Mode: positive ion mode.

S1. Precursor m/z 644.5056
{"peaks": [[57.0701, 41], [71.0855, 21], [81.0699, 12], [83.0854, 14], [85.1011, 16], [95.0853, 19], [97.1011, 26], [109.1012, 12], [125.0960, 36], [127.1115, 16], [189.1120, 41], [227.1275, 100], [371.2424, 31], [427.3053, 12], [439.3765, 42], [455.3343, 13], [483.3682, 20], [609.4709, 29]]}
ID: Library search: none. No formula scored well. By mass alone: 127.1115 C8H15O+, 125.0960 C8H13O+, 109.1012 C8H13+, 97.1011 C7H13+, 95.0853 C7H11+, 85.1011 C6H13+, 83.0854 C6H11+, 81.0699 C6H9+, 71.0855 C5H11+, 57.0701 C4H9+. Retention time: 10.2 min.

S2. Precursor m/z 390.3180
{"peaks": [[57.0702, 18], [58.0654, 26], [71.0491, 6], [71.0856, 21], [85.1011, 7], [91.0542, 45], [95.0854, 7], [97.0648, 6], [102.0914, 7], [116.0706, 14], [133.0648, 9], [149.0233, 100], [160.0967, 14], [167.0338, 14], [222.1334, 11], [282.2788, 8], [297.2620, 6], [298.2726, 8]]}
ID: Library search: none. No formula scored well. By mass alone: 160.0967 C7H14NO3+, 116.0706 C5H10NO2+, 102.0914 C5H12NO+, 97.0648 C6H9O+, 95.0854 C7H11+, 91.0542 C7H7+, 85.1011 C6H13+, 71.0856 C5H11+, 71.0491 C4H7O+, 58.0654 C3H8N+, 57.0702 C4H9+. Retention time: 5.3 min.

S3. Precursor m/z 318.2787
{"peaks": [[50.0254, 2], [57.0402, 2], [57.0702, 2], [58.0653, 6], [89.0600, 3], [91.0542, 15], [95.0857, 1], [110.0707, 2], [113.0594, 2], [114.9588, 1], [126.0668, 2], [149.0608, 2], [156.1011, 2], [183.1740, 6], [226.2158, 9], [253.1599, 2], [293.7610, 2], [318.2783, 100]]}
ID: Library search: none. Ranked ion formulas (unconfirmed): C21H36NO+, score 0.77. The first would be C21H35NO as [M+H]+. Under C21H36NO+: fragments: 226.2158 C14H28NO+, 183.1740 C12H23O+, 95.0857 C7H11+, 91.0542 C7H7+, 58.0653 C3H8N+, 57.0702 C4H9+. Retention time: 10.3 min.

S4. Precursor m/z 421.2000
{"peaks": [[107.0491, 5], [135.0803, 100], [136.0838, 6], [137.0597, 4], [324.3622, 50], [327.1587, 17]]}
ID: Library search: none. No formula scored well. By mass alone: 135.0803 C9H11O+, 107.0491 C7H7O+. Retention time: 5.8 min.

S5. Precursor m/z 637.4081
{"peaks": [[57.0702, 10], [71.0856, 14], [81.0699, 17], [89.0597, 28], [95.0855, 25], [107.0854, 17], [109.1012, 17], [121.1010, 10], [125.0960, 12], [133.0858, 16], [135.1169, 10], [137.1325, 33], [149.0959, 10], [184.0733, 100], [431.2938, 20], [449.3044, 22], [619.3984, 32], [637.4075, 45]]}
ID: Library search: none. No formula scored well. Losses from the precursor: H2O to 619.3984. By mass alone: 149.0959 C10H13O+, 137.1325 C10H17+, 135.1169 C10H15+, 133.0858 C6H13O3+, 125.0960 C8H13O+, 121.1010 C9H13+, 109.1012 C8H13+, 107.0854 C8H11+, 95.0855 C7H11+, 89.0597 C4H9O2+, 81.0699 C6H9+, 71.0856 C5H11+, 57.0702 C4H9+. Retention time: 7.0 min.

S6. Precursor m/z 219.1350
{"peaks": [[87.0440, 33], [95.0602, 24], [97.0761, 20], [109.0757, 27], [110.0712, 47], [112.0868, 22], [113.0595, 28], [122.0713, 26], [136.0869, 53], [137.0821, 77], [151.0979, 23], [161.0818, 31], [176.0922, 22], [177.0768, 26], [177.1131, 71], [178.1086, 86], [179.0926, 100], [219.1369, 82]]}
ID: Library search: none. No formula scored well. By mass alone: 161.0818 C8H9N4+, 151.0979 C7H11N4+, 137.0821 C6H9N4+, 136.0869 C7H10N3+, 122.0713 C6H8N3+, 113.0595 C6H9O2+, 112.0868 C5H10N3+, 110.0712 C5H8N3+, 97.0761 C5H9N2+, 87.0440 C4H7O2+. Retention time: 10.4 min.

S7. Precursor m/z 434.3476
{"peaks": [[57.0702, 2, "C4H9+"], [58.0655, 2, "C3H8N+"], [71.0855, 2, "C5H11+"], [89.0596, 3], [91.0541, 2, "C7H7+"], [95.0854, 1, "C7H11+"], [99.0440, 2, "C5H7O2+"], [107.0854, 2, "C8H11+"], [109.1013, 1, "C8H13+"], [116.0706, 6, "C5H10NO2+"], [125.0961, 3, "C8H13O+"], [132.1020, 1, "C6H14NO2+"], [160.0968, 5, "C7H14NO3+"], [220.1544, 2, "C10H22NO4+"], [227.1273, 2, "C12H19O4+"], [266.1602, 3, "C11H24NO6+ (C12H24 lost)"], [399.2426, 1], [434.3474, 100, "C23H48NO6+ precursor"]]}
ID: Tentative composition C23H48NO6+. Retention time: 5.3 min.

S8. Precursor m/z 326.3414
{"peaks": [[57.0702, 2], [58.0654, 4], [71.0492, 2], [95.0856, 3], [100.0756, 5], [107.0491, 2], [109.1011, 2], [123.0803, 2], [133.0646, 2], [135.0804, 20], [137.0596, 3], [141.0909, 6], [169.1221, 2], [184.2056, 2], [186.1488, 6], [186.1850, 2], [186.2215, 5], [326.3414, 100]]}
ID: Tentative composition C21H44NO+. This spectrum alone may not be enough to confirm it. Retention time: 5.7 min.

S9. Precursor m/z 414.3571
{"peaks": [[58.0654, 28, "C3H8N+"], [83.0855, 17, "C6H11+"], [97.1011, 20, "C7H13+"], [105.0334, 13, "C7H5O+"], [107.0854, 10, "C8H11+"], [115.0865, 10], [116.0705, 48, "C5H10NO2+"], [119.0855, 100, "C9H11+"], [125.0960, 37, "C8H13O+"], [149.0596, 52, "C9H9O2+"], [149.1324, 12, "C11H17+"], [184.2058, 20, "C12H26N+"], [185.2135, 13], [186.2215, 11, "C12H28N+"], [189.1122, 18, "C9H17O4+"], [308.2577, 13], [324.3622, 17, "C22H46N+ (C2H2O4 lost)"], [414.3576, 26, "C24H48NO4+ precursor"]]}
ID: Tentative composition C24H48NO4+. Retention time: 6.0 min.

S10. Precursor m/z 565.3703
{"peaks": [[57.0702, 7, "C4H9+"], [59.0492, 3, "C3H7O+"], [71.0491, 4, "C4H7O+"], [71.0856, 5, "C5H11+"], [81.0696, 4, "C6H9+"], [83.0853, 4, "C6H11+"], [89.0596, 5], [95.0855, 6, "C7H11+"], [97.1009, 3, "C7H13+"], [189.1113, 3, "C9H17O4+"], [211.0940, 14, "C9H16NaO4+"], [227.1269, 4, "C12H19O4+"], [311.2942, 24, "C20H39O2+"], [337.1602, 4], [355.2824, 5, "C19H40NaO4+"], [477.3166, 9], [485.3772, 3], [565.3678, 100, "C30H54NaO8+ precursor"]]}
ID: Tentative composition C30H54NaO8+. Retention time: 9.0 min.

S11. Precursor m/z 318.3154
{"peaks": [[57.0701, 1], [58.0654, 10, "C3H8N+"], [71.0856, 1], [89.0597, 2], [91.0542, 31, "C7H7+"], [92.0576, 1], [213.1848, 3], [226.2527, 20, "C15H32N+ (C7H8 lost)"], [227.2561, 1], [318.3151, 100, "C22H40N+ precursor"]]}
ID: [M]+ of C22H40N; probably Benzalkonium, CCCCCCCCCCCCC[N+](C)(C)Cc1ccccc1 or a near isomer. Class: Benzene and substituted derivatives. Retention time: 6.7 min.
Ranked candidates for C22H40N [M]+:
- Benzalkonium, CCCCCCCCCCCCC[N+](C)(C)Cc1ccccc1 78%
- not listed 22%

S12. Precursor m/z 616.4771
{"peaks": [[57.0702, 31, "C4H9+"], [59.0494, 17, "C3H7O+"], [71.0856, 34, "C5H11+"], [81.0698, 16, "C6H9+"], [83.0855, 19, "C6H11+"], [95.0855, 23, "C7H11+"], [97.1011, 31, "C7H13+"], [99.0805, 26, "C6H11O+"], [125.0960, 39, "C8H13O+"], [189.1118, 43, "C9H17O4+"], [227.1275, 100, "C12H19O4+"], [333.1667, 48], [343.2105, 33, "C18H31O6+"], [371.2431, 16, "C20H35O6+"], [411.3459, 50, "C25H47O4+"], [455.3374, 15, "C26H47O6+ (C8H19NO2 lost)"], [483.3673, 41, "C28H51O6+ (C6H15NO2 lost)"], [581.4405, 37, "C34H61O7+ (H2O + NH3 lost)"]]}
ID: Tentative composition C34H66NO8+. Retention time: 9.8 min.

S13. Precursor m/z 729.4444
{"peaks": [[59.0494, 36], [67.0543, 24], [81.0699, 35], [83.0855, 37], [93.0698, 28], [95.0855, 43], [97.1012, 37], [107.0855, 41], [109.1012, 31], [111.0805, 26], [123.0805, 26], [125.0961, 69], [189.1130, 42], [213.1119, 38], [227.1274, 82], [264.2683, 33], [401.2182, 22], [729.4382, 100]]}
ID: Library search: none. No formula scored well. By mass alone: 125.0961 C8H13O+, 123.0805 C8H11O+, 111.0805 C7H11O+, 109.1012 C8H13+, 107.0855 C8H11+, 97.1012 C7H13+, 95.0855 C7H11+, 93.0698 C7H9+, 83.0855 C6H11+, 81.0699 C6H9+, 67.0543 C5H7+, 59.0494 C3H7O+. Retention time: 6.3 min.

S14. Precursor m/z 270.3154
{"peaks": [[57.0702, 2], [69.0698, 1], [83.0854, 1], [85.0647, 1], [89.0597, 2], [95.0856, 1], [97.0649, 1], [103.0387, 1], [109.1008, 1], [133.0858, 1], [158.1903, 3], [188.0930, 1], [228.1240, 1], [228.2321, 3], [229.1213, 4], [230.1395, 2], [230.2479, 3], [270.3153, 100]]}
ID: Tentative composition C18H40N+. This spectrum alone may not be enough to confirm it. Retention time: 10.2 min.

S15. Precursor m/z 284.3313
{"peaks": [[57.0701, 5, "C4H9+"], [58.0653, 1, "C3H8N+"], [69.0699, 1], [81.0699, 2], [85.1012, 1, "C6H13+ (C13H29N lost)"], [95.0853, 2], [99.0440, 1], [109.1010, 1], [127.1120, 1], [158.1902, 11, "C10H24N+ (C9H18 lost)"], [186.2215, 26, "C12H28N+ (C7H14 lost)"], [187.2250, 2], [239.2007, 1], [242.2838, 2, "C16H36N+ (C3H6 lost)"], [243.2869, 1], [253.0851, 1], [267.1950, 1], [284.3306, 100, "C19H42N+ precursor"]]}
ID: Tentative composition C19H42N+. Retention time: 6.2 min.

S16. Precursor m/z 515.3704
{"peaks": [[57.0702, 4, "C4H9+"], [81.0697, 4, "C6H9+"], [95.0854, 4, "C7H11+"], [233.1146, 100, "C12H18NaO3+"], [234.1176, 6], [274.1415, 4], [515.3723, 78, "C30H52NaO5+ precursor"]]}
ID: Ion C30H52NaO5+, likely [M+Na]+ of C30H52O5; structure open. Retention time: 9.3 min.

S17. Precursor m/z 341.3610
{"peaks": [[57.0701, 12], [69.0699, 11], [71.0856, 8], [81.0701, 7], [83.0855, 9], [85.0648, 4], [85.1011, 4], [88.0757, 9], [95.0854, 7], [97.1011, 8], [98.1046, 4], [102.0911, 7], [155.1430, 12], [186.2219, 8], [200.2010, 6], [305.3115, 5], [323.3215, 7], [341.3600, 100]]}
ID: Tentative composition C22H46NO+. The selected precursor is its M+1 isotope peak. Retention time: 9.7 min.

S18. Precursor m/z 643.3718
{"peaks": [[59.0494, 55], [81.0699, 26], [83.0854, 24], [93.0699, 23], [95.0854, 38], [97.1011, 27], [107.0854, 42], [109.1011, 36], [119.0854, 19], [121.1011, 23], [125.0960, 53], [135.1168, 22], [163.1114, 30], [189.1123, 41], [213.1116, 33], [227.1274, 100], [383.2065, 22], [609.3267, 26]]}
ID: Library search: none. No formula scored well. By mass alone: 163.1114 C11H15O+, 135.1168 C10H15+, 125.0960 C8H13O+, 121.1011 C9H13+, 119.0854 C9H11+, 109.1011 C8H13+, 107.0854 C8H11+, 97.1011 C7H13+, 95.0854 C7H11+, 93.0699 C7H9+, 83.0854 C6H11+, 81.0699 C6H9+, 59.0494 C3H7O+. Retention time: 6.0 min.

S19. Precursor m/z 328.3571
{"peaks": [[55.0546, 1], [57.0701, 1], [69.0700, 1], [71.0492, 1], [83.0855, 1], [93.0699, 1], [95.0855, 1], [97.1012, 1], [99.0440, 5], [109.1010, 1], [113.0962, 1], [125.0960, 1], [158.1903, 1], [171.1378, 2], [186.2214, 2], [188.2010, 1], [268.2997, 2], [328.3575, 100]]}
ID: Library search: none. No formula scored well. By mass alone: 158.1903 C10H24N+, 125.0960 C8H13O+, 113.0962 C7H13O+, 109.1010 C8H13+, 99.0440 C5H7O2+, 97.1012 C7H13+, 95.0855 C7H11+, 93.0699 C7H9+, 83.0855 C6H11+, 71.0492 C4H7O+, 69.0700 C5H9+, 57.0701 C4H9+, 55.0546 C4H7+. Retention time: 5.6 min.

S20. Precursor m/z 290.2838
{"peaks": [[58.0654, 10, "C3H8N+"], [91.0541, 34, "C7H7+ (C13H29N lost)"], [92.0574, 1], [197.0120, 3], [198.2215, 21, "C13H28N+ (C7H8 lost)"], [199.2249, 1], [215.0226, 2], [244.1776, 1], [267.0534, 1], [272.1725, 2], [290.2839, 100, "C20H36N+ precursor"]]}
ID: [M]+ of C20H36N; probably benzyl-dimethyl-undecylazanium, CCCCCCCCCCC[N+](C)(C)Cc1ccccc1 or a near isomer. Class: Benzene and substituted derivatives. Retention time: 6.0 min.
Ranked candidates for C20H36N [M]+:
- benzyl-dimethyl-undecylazanium, CCCCCCCCCCC[N+](C)(C)Cc1ccccc1 72%
- not listed 28%

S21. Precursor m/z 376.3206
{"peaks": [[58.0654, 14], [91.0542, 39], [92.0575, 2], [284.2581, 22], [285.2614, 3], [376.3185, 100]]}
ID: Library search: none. Ranked ion formulas (unconfirmed): C24H42NO2+, score 0.88. The first would be C24H41NO2 as [M+H]+. Under C24H42NO2+: main product ions: 284.2581 C17H34NO2+, 91.0542 C7H7+, 58.0654 C3H8N+. Retention time: 5.4 min.

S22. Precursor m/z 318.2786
{"peaks": [[57.0702, 16, "C4H9+"], [58.0654, 6, "C3H8N+"], [67.0543, 5, "C5H7+"], [69.0701, 5, "C5H9+"], [71.0855, 12, "C5H11+"], [81.0699, 14, "C6H9+"], [83.0853, 6, "C6H11+"], [91.0540, 32, "C7H7+"], [95.0855, 17, "C7H11+"], [109.1011, 15, "C8H13+"], [119.0855, 5, "C9H11+ (C12H25NO lost)"], [121.1006, 4, "C9H13+ (C12H23NO lost)"], [133.1007, 4, "C10H13+ (C11H23NO lost)"], [151.0964, 4], [183.1743, 14, "C12H23O+ (C9H13N lost)"], [226.2163, 20, "C14H28NO+ (C7H8 lost)"], [276.8761, 4], [318.2784, 100, "C21H36NO+ precursor"]]}
ID: Tentative composition C21H36NO+. Retention time: 8.7 min.

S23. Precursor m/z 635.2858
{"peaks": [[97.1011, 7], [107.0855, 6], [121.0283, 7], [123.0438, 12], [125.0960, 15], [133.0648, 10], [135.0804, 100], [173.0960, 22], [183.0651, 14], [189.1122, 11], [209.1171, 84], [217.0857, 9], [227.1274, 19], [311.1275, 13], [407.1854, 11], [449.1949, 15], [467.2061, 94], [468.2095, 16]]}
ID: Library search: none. Ranked ion formulas (unconfirmed): C36H43O10+, score 0.43. By mass alone: 135.0804 C9H11O+, 125.0960 C8H13O+, 123.0438 C7H7O2+, 107.0855 C8H11+, 97.1011 C7H13+. Retention time: 5.4 min.

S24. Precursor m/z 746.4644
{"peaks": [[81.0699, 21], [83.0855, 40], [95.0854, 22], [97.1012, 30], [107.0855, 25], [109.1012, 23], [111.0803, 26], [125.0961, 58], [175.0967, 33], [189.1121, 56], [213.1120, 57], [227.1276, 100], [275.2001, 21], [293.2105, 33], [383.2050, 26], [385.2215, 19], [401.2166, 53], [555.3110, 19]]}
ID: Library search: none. Ranked ion formulas (unconfirmed): C45H64NO8+, score 0.11. By mass alone: 125.0961 C8H13O+, 111.0803 C7H11O+, 109.1012 C8H13+, 107.0855 C8H11+, 97.1012 C7H13+, 95.0854 C7H11+, 83.0855 C6H11+, 81.0699 C6H9+. Retention time: 6.3 min.

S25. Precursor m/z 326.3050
{"peaks": [[58.0655, 5, "C3H8N+"], [71.0856, 3, "C5H11+"], [81.0699, 4, "C6H9+"], [83.0855, 3, "C6H11+"], [95.0855, 5, "C7H11+"], [100.0757, 5, "C5H10NO+"], [101.0597, 6, "C5H9O2+"], [107.0854, 3, "C8H11+"], [109.1012, 3, "C8H13+"], [111.0440, 6, "C6H7O2+"], [129.0546, 5], [135.0804, 8, "C9H11O+ (C11H29NO lost)"], [158.1902, 5, "C10H24N+ (C10H16O2 lost)"], [169.1224, 9, "C10H17O2+ (C10H23N lost)"], [186.1852, 3, "C11H24NO+ (C9H16O lost)"], [186.2217, 3, "C12H28N+ (C8H12O2 lost)"], [214.1801, 8, "C12H24NO2+ (C8H16 lost)"], [326.3050, 100, "C20H40NO2+ precursor"]]}
ID: Tentative composition C20H40NO2+. Retention time: 5.7 min.
Ranked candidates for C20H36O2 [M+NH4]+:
- Sclareol, C=CC(C)(O)CCC1C(C)(O)CCC2C(C)(C)CCCC21C 25%
- Labd-13-ene-8,15-diol, CC(=CCO)CCC1C(C)(O)CCC2C(C)(C)CCCC21C 3%
- not listed 72%

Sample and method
Source given for the study: built environment
Mass spectrometer: Q Exactive
Study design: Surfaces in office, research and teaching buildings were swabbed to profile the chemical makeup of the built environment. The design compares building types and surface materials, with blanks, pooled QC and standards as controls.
Sample: extract: 50% ethanol; material: metal surface swab; method: C18 positive ESI Q Exactive Plus; setting: research building; surface location: garbage_can
Project: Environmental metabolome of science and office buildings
